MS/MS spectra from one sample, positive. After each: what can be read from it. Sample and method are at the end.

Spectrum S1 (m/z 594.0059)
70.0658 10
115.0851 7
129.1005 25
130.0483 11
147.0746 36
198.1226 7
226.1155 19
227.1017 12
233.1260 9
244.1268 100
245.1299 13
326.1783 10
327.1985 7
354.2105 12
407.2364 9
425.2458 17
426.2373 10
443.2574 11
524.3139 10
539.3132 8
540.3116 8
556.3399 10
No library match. No confident formula. Fragments with one fitting formula: 70.0658 C4H8N+. Retention 3.6 min.

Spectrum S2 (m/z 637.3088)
147.1170 8 C11H15+
189.1655 2
227.0459 2
239.0492 5
295.1110 4
337.0257 41 C18H10O5P+
338.0265 6
393.0873 45 C15H23O8P2+
394.0908 9
449.1531 3
469.1210 12
470.1188 3
525.1830 37
526.1853 16
527.1874 2
581.2457 100 C29H43O8P2+ (loss of C4H8)
582.2500 33
583.2549 5
637.3088 31 precursor
Best ion formula, uncertain: C33H51O8P2+. Retention 8.8 min.
Chance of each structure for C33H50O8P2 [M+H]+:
- CC(C)(C)c1ccc(OP2(=O)OCC3(CO2)COP(=O)(Oc2ccc(C(C)(C)C)cc2C(C)(C)C)OC3)c(C(C)(C)C)c1 0.47
- none of these 0.53

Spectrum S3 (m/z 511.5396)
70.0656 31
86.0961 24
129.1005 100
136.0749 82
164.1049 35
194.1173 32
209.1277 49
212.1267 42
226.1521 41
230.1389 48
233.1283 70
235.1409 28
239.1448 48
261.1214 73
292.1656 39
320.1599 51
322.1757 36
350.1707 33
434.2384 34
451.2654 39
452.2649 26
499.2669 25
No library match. No confident formula. Fragments with one fitting formula: 86.0961 C5H12N+, 70.0656 C4H8N+. Often a marker: 86.0961 (leucine or isoleucine immonium), 70.0656 (proline immonium); isomers are possible. Retention 3.9 min.

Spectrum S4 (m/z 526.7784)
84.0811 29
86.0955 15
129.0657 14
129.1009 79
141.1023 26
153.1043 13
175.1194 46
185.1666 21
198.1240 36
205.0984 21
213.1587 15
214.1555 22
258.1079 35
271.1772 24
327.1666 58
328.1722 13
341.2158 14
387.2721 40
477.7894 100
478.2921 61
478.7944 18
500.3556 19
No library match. No confident formula. Fragments with one fitting formula: 141.1023 C7H13N2O+, 129.0657 C5H9N2O2+, 84.0811 C5H10N+. Often a marker: 84.0811 (lysine or pipecolate immonium); isomers are possible. Retention 3.1 min.

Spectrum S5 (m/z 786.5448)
184.0737 100 C5H15NO4P+
184.8913 4
185.0805 5 C9H13O4+
786.5414 18 precursor
Best ion formula, uncertain: C46H77NO7P+. Class: Glycerophospholipids. Retention 10.0 min.

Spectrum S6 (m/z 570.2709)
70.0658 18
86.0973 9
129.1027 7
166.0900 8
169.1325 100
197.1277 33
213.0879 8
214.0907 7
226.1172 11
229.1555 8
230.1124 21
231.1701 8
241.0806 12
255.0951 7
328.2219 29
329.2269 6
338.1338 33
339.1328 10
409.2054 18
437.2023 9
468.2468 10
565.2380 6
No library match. No confident formula. Fragments with one fitting formula: 129.1027 C6H13N2O+, 70.0658 C4H8N+. Often a marker: 70.0658 (proline immonium); isomers are possible. Retention 3.9 min.

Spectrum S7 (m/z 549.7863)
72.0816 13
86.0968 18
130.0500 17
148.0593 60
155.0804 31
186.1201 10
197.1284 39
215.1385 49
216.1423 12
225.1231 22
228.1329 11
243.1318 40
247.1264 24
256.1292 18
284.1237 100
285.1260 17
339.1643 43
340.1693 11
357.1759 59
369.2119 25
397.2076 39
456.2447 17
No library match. No confident formula. Fragments with one fitting formula: 130.0500 C5H8NO3+, 86.0968 C5H12N+. Often a marker: 86.0968 (leucine or isoleucine immonium); isomers are possible. Retention 4.0 min.

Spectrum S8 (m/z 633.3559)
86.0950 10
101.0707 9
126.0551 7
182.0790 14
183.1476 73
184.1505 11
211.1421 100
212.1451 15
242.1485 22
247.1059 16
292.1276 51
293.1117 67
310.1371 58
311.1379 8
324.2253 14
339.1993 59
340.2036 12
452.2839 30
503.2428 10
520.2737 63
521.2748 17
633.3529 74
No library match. No confident formula. Fragments with one fitting formula: 126.0551 C6H8NO2+, 101.0707 C4H9N2O+. Retention 3.7 min.

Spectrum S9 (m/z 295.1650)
86.0970 73 C5H12N+
97.0080 4
119.0490 19 C8H7O+
123.0432 27 C7H7O2+
124.0458 5
136.0759 100 C8H10NO+
137.0788 11
147.0425 19
165.0548 41 C9H9O3+
182.0804 21 C9H12NO3+
[M+H]+ of C15H22N2O4; a weak lead is H-Leu-Tyr-OH, CC(C)CC(N)C(=O)NC(Cc1ccc(O)cc1)C(=O)O or something close to it. Class: Carboxylic acids and derivatives. Retention 1.2 min.
Chance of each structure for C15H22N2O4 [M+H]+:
- H-Leu-Tyr-OH, CC(C)CC(N)C(=O)NC(Cc1ccc(O)cc1)C(=O)O 0.57
- Ile-Tyr, CCC(C)C(N)C(=O)NC(Cc1ccc(O)cc1)C(=O)O 0.09
- none of these 0.34

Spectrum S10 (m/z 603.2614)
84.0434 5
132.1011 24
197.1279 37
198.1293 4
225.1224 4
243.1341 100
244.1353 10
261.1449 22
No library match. Ranked ion formulas (unconfirmed): C31H38F3N4O3S+ (score 0.11, explains 100%). Retention 0.7 min.

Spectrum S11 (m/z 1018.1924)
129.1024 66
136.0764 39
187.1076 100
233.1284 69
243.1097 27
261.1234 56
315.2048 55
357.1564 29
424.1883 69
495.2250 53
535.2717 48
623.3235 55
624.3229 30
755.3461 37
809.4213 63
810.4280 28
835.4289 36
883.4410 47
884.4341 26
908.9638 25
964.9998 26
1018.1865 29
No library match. No confident formula. Fragments with one fitting formula: 136.0764 C8H10NO+, 129.1024 C6H13N2O+. Often a marker: 136.0764 (tyrosine immonium); isomers are possible. Retention 4.3 min.

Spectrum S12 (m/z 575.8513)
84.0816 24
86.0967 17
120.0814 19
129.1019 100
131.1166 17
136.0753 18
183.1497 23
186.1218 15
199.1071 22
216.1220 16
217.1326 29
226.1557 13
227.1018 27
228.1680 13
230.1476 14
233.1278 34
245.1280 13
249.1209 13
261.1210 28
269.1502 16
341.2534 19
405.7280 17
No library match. No confident formula. Fragments with one fitting formula: 120.0814 C8H10N+, 86.0967 C5H12N+, 84.0816 C5H10N+. Often a marker: 120.0814 (phenylalanine immonium), 86.0967 (leucine or isoleucine immonium), 84.0816 (lysine or pipecolate immonium); isomers are possible. Retention 3.9 min.

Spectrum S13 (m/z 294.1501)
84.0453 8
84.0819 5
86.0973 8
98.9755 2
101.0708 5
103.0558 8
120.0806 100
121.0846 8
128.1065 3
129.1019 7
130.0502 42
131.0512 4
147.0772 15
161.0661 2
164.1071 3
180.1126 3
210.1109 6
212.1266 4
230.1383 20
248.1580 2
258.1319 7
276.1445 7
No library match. No confident formula. Fragments with one fitting formula: 130.0502 C5H8NO3+, 120.0806 C8H10N+. Often a marker: 120.0806 (phenylalanine immonium); isomers are possible. Retention 0.4 min.

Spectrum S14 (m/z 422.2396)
84.0816 70 C5H10N+
120.0803 32 C8H10N+
129.1013 100
130.0497 34 C5H8NO3+
130.1072 7
147.0757 62 C5H11N2O3+
164.1057 13 C8H12N4+•
186.1276 10 C13H16N+
212.1286 14 C11H18NO3+
230.1384 27 C11H20NO4+
231.1483 27 C14H19N2O+
232.1518 8
248.1777 9
258.1605 16 C15H20N3O+
259.1445 7 C15H19N2O2+
276.1714 14 C15H22N3O2+
277.1164 7
294.1433 30
295.1495 7
339.1535 23 C14H21N5O5+•
387.1780 12
422.2406 28 precursor
[M+H]+ of C20H31N5O5; probably Lys-Phe-Gln, NCCCCC(N)C(=O)NC(Cc1ccccc1)C(=O)NC(CCC(N)=O)C(=O)O or a near isomer. Class: Polypeptides. Retention 0.4 min.
Chance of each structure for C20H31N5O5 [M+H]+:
- Lys-Phe-Gln, NCCCCC(N)C(=O)NC(Cc1ccccc1)C(=O)NC(CCC(N)=O)C(=O)O 0.71
- none of these 0.29

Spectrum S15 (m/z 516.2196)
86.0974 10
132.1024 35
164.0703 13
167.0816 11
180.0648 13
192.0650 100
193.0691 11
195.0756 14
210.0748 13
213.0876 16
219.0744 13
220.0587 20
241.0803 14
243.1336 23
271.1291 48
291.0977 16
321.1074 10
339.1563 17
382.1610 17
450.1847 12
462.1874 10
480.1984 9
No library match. No confident formula. Fragments with one fitting formula: 167.0816 C8H11N2O2+, 132.1024 C6H14NO2+. Retention 3.1 min.

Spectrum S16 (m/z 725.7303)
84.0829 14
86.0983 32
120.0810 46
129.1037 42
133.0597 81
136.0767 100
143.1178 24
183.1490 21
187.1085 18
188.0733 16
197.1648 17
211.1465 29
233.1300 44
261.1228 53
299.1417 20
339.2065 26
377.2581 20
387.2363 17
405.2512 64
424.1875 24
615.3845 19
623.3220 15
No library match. No confident formula. Fragments with one fitting formula: 120.0810 C8H10N+. Often a marker: 120.0810 (phenylalanine immonium); isomers are possible. Retention 4.4 min.

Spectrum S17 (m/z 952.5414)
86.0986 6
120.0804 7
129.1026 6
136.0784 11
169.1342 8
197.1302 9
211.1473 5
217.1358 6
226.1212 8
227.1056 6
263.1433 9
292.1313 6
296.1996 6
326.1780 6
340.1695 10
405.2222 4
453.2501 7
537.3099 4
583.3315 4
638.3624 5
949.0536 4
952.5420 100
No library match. No confident formula. Fragments with one fitting formula: 169.1342 C9H17N2O+, 129.1026 C6H13N2O+, 120.0804 C8H10N+. Often a marker: 120.0804 (phenylalanine immonium); isomers are possible. Retention 4.9 min.

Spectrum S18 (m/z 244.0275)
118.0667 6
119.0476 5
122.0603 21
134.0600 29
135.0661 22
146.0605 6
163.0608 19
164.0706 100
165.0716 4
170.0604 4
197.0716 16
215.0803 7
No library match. Ranked ion formulas (unconfirmed): C9H10NO5S+ (score 0.76, explains 48%). Top candidate: [M+H]+ of C9H9NO5S. Assuming C9H10NO5S+: fragments: 164.0706 C9H10NO2+, 146.0605 C9H8NO+, 134.0600 C8H8NO+, 122.0603 C7H8NO+. Losses from the precursor: SO3 to 164.0706. Retention 2.0 min.

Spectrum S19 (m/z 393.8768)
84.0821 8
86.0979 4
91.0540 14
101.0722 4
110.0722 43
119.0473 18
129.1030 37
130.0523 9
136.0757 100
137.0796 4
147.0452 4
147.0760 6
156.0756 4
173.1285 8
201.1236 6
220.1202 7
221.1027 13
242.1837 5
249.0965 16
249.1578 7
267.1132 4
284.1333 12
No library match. No confident formula. Fragments with one fitting formula: 173.1285 C8H17N2O2+, 147.0760 C5H11N2O3+, 136.0757 C8H10NO+, 129.1030 C6H13N2O+, 91.0540 C7H7+. Often a marker: 136.0757 (tyrosine immonium); isomers are possible. Retention 3.0 min.

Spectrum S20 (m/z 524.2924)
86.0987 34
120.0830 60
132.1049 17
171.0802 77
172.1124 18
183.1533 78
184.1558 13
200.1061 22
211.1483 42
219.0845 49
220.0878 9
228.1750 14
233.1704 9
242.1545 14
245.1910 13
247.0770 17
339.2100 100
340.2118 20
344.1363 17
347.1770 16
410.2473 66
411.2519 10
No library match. No confident formula. Fragments with one fitting formula: 172.1124 C12H14N+. Retention 5.1 min.

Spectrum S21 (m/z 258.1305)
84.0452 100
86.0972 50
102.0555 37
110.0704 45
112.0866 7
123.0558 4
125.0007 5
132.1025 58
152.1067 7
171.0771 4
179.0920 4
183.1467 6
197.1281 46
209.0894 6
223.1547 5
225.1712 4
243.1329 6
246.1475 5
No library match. No confident formula. Fragments with one fitting formula: 132.1025 C6H14NO2+, 112.0866 C5H10N3+, 102.0555 C4H8NO2+, 86.0972 C5H12N+. Often a marker: 86.0972 (leucine or isoleucine immonium); isomers are possible. Retention 0.7 min.

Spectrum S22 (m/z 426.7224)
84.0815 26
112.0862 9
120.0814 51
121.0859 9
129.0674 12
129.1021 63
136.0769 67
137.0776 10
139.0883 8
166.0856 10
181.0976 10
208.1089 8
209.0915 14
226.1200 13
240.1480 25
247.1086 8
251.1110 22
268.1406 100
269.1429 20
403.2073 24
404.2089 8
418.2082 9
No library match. No confident formula. Fragments with one fitting formula: 120.0814 C8H10N+, 112.0862 C5H10N3+, 84.0815 C5H10N+. Often a marker: 120.0814 (phenylalanine immonium), 84.0815 (lysine or pipecolate immonium); isomers are possible. Retention 3.1 min.

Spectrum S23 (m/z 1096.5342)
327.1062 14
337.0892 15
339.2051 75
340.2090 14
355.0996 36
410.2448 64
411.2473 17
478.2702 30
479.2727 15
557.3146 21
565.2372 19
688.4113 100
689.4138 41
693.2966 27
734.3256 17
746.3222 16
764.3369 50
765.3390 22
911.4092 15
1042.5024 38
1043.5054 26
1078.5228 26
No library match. No confident formula. Losses from the precursor: H2O to 1078.5228, 3 H2O to 1042.5024. Retention 4.7 min.

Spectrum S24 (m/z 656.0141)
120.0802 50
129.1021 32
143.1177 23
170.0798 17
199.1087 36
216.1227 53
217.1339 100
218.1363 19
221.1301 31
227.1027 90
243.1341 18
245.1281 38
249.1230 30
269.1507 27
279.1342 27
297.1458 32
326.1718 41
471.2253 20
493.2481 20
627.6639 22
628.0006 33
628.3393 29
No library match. No confident formula. Fragments with one fitting formula: 120.0802 C8H10N+. Often a marker: 120.0802 (phenylalanine immonium); isomers are possible. Retention 4.2 min.

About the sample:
Species: Bos taurus (cow) with fermenting bacteria
Acquired on: maXis
Extract: ethanol-water (19:1)
Brand: Kroger
Material: yogurt
Method: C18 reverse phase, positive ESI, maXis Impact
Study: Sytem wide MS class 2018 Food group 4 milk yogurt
